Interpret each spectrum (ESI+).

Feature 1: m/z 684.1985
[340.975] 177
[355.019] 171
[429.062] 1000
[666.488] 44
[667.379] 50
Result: Likely siloxane background ion. This scan alone may not settle the call. Elutes at 268 s.

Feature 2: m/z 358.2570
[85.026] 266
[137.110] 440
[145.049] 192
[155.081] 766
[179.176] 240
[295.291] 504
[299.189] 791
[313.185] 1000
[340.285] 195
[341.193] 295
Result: The ion is C19H36NO5+. This scan alone may not settle the call. Much of the strong signal is not assigned to this ion. Elutes at 277 s.

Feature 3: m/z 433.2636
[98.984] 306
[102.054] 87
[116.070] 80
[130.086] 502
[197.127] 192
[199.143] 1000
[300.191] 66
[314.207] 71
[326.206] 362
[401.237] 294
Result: Neutral losses: CH4O to 401.237. Small ions: 130.086 C6H12NO2+, 116.070 C5H10NO2+, 102.054 C4H8NO2+. Elutes at 277 s.

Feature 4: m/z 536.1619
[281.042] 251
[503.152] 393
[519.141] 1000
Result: Likely siloxane background ion. This scan alone may not settle the call. Elutes at 283 s.

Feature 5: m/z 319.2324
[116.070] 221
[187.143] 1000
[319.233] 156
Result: Ion C14H31N4O4+, likely [M+H]+ of C14H30N4O4; structure open. Elutes at 300 s.
Peak assignments: m/z 116.070 C5H10NO2+ | m/z 187.143 C9H19N2O2+ | m/z 319.233 precursor
Structure candidates for C14H30N4O4 [M+H]+, most likely first: COC(=O)NCCCNCCCCNCCCNC(=O)OC (in silico): 0.20 | something else: 0.80

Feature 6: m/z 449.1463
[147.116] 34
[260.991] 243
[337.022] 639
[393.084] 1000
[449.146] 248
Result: Tentative composition C19H31O8P2+. This scan alone may not settle the call. Elutes at 301 s.
Peak assignments: m/z 260.991 C5H11O8P2+ | m/z 337.022 C11H15O8P2+ | m/z 393.084 C15H23O8P2+ loss of C4H8 | m/z 449.146 precursor
Structure candidates for C19H30O8P2 [M+H]+, most likely first: CC(C)(C)c1ccc(OP2(=O)OCC3(COP(=O)(O)OC3)CO2)c(C(C)(C)C)c1: 0.32 | something else: 0.68

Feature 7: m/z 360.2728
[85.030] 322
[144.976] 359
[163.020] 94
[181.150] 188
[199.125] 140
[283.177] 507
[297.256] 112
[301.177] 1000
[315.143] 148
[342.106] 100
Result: Tentative composition C19H38NO5+. This scan alone may not settle the call. Much of the strong signal is not assigned to this ion. Elutes at 319 s.

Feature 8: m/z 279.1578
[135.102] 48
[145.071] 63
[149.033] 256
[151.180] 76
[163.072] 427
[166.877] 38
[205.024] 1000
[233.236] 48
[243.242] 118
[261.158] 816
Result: The ion is C16H23O4+. This scan alone may not settle the call. Much of the strong signal is not assigned to this ion. Elutes at 320 s.

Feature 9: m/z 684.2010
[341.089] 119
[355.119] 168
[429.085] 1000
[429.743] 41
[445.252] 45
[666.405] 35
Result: Likely siloxane background ion. This scan alone may not settle the call. Elutes at 333 s.

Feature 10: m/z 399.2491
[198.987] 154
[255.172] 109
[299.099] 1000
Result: The ion is C18H40O7P+. This scan alone may not settle the call. Much of the strong signal is not assigned to this ion. Elutes at 338 s.

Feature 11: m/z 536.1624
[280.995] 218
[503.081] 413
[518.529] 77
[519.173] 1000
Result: Likely siloxane background ion. This scan alone may not settle the call. Elutes at 349 s.

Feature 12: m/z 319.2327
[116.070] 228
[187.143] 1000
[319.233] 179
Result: Ion C14H31N4O4+, likely [M+H]+ of C14H30N4O4; structure open. Elutes at 363 s.
Peak assignments: m/z 116.070 C5H10NO2+ | m/z 187.143 C9H19N2O2+ | m/z 319.233 precursor
Structure candidates for C14H30N4O4 [M+H]+, most likely first: COC(=O)NCCCNCCCCNCCCNC(=O)OC (in silico): 0.20 | something else: 0.80

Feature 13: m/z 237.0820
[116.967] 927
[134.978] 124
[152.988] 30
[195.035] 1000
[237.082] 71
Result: Reads as calcium adduct ion (CaC8H21O3S+). Elutes at 372 s.

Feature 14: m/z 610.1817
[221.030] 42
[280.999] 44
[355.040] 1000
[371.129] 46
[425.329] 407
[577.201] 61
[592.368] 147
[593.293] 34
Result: Likely siloxane background ion. This scan alone may not settle the call. Elutes at 374 s.

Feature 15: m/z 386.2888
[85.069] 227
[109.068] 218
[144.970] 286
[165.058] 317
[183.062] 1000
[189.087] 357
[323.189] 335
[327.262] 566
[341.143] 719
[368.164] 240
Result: Tentative composition C21H40NO5+. This scan alone may not settle the call. Much of the strong signal is not assigned to this ion. Elutes at 376 s.

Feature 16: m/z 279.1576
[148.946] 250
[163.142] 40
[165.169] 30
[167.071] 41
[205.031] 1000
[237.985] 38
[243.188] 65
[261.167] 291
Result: The ion is C16H23O4+. This scan alone may not settle the call. Much of the strong signal is not assigned to this ion. Elutes at 381 s.

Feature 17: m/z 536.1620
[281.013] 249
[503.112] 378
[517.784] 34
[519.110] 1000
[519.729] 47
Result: Likely siloxane background ion. This scan alone may not settle the call. Elutes at 410 s.

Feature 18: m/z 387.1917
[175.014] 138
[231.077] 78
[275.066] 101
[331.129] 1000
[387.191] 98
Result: Candidate ion formulas, none certain: C19H32O6P+ (100% of fragment height). Elutes at 434 s.

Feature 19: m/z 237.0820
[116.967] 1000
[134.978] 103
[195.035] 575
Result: Reads as calcium adduct ion (CaC8H21O3S+). Elutes at 438 s.

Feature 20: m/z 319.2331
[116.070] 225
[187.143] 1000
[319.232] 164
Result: Ion C14H31N4O4+, likely [M+H]+ of C14H30N4O4; structure open. Elutes at 453 s.
Peak assignments: m/z 116.070 C5H10NO2+ | m/z 187.143 C9H19N2O2+ | m/z 319.232 precursor
Structure candidates for C14H30N4O4 [M+H]+, most likely first: COC(=O)NCCCNCCCCNCCCNC(=O)OC (in silico): 0.20 | something else: 0.80

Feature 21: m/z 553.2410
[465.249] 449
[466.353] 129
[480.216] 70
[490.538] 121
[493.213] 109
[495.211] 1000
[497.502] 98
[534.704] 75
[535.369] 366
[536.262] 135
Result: Tentative composition C30H32F3N4O3+. This scan alone may not settle the call. Elutes at 457 s.

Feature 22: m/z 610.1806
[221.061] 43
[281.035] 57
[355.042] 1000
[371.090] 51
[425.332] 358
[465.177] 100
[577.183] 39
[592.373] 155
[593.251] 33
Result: Likely siloxane background ion. This scan alone may not settle the call. Elutes at 465 s.

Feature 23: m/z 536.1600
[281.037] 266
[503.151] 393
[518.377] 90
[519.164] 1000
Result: Likely siloxane background ion. This scan alone may not settle the call. Elutes at 473 s.

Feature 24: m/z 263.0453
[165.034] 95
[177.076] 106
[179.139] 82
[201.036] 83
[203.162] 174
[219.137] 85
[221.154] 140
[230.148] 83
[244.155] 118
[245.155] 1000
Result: Tentative composition C13H12O4P+. This scan alone may not settle the call. Much of the strong signal is not assigned to this ion. Elutes at 511 s.

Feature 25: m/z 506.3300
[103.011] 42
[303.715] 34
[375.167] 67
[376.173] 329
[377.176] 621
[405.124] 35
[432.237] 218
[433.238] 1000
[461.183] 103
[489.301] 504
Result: Unassigned. Elutes at 512 s.

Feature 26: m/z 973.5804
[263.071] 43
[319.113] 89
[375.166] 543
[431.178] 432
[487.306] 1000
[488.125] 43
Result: Tentatively CC(C)(C)c1cc2c(c(C(C)(C)C)c1)OP(=O)(O)Oc1c(cc(C(C)(C)C)cc1C(C)(C)C)C2 (C29H43O4P, [2M+H]+). Another ion of the same compound would help confirm this. Elutes at 519 s.
Peak assignments: m/z 431.178 C34H23+ | m/z 487.306 C26H49O4P2+

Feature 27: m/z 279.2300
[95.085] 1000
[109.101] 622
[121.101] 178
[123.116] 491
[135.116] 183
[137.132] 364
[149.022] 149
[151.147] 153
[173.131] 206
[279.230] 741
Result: A weak lead: FA 18:3, C18H30O2, [M+H]+. Elutes at 540 s.
Peak assignments: m/z 95.085 C7H11+ | m/z 109.101 C8H13+ | m/z 121.101 C9H13+ | m/z 123.116 C9H15+ | m/z 135.116 C10H15+ | m/z 137.132 C10H17+ | m/z 151.147 C11H19+ | m/z 279.230 precursor

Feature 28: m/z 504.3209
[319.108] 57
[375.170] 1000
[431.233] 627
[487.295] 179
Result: Tentative composition C29H47NO4P+. Elutes at 553 s.
Peak assignments: m/z 319.108 C17H20O4P+ | m/z 375.170 C21H28O4P+ | m/z 431.233 C25H36O4P+ loss of C4H11N | m/z 487.295 C29H44O4P+ loss of NH3
Structure candidates for C29H43O4P [M+NH4]+, most likely first: CC(C)(C)c1cc2c(c(C(C)(C)C)c1)OP(=O)(O)Oc1c(cc(C(C)(C)C)cc1C(C)(C)C)C2: 0.39 | something else: 0.61

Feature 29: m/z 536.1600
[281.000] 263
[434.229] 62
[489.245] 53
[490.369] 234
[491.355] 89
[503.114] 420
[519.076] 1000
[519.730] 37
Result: Likely siloxane background ion. This scan alone may not settle the call. Elutes at 555 s.

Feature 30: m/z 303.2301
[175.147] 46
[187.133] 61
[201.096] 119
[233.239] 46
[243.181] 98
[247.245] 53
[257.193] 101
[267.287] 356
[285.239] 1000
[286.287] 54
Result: Tentative composition C20H31O2+. This scan alone may not settle the call. Much of the strong signal is not assigned to this ion. Elutes at 556 s.

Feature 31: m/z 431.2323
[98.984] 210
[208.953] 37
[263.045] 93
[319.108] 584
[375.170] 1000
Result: Candidate ion formulas, none certain: C25H36O4P+ (85% of fragment height). Neutral losses: C4H8 to 375.170. Elutes at 559 s.

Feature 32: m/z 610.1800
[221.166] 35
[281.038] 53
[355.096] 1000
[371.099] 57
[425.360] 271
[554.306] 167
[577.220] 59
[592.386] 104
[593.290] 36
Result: Likely siloxane background ion. This scan alone may not settle the call. Elutes at 562 s.

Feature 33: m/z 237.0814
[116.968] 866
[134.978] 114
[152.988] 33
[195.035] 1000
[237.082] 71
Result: Reads as calcium adduct ion (CaC8H21O3S+). Elutes at 580 s.

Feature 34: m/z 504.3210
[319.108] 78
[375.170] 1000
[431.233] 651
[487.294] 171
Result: Tentative composition C29H47NO4P+. Elutes at 614 s.
Peak assignments: m/z 319.108 C17H20O4P+ | m/z 375.170 C21H28O4P+ | m/z 431.233 C25H36O4P+ loss of C4H11N | m/z 487.294 C29H44O4P+ loss of NH3
Structure candidates for C29H43O4P [M+NH4]+, most likely first: CC(C)(C)c1cc2c(c(C(C)(C)C)c1)OP(=O)(O)Oc1c(cc(C(C)(C)C)cc1C(C)(C)C)C2: 0.39 | something else: 0.61

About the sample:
Organism: Mus musculus
Mass spectrometer: LTQ Orbitrap Velos
Preparation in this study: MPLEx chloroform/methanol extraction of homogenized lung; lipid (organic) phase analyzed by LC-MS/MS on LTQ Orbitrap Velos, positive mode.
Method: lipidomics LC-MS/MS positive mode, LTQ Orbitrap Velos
Time: 2 days
Material: lung
Title: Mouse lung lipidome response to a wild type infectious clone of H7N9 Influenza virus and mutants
